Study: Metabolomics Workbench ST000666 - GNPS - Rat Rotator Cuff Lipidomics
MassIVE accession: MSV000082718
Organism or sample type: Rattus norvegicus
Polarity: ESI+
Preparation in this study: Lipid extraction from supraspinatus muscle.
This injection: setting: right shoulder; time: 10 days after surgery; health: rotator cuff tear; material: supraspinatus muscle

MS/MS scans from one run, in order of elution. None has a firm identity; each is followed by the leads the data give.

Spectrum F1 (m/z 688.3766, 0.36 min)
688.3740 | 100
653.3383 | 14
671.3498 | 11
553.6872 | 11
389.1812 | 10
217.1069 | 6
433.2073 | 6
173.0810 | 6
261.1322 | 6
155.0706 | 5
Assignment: Losses from the precursor: NH3 to 671.3498. Fragments with one fitting formula: 155.0706 C8H11O3+.

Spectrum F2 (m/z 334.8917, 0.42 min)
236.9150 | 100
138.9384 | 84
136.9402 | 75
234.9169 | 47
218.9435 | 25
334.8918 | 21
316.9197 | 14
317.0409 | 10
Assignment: Likely inorganic or metal-containing ion. Confidence 0.80.

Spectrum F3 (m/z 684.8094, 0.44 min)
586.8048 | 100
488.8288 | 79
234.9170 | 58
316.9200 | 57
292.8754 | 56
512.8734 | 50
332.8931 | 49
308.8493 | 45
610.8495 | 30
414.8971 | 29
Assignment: Likely inorganic or metal-containing ion. Confidence 0.65.
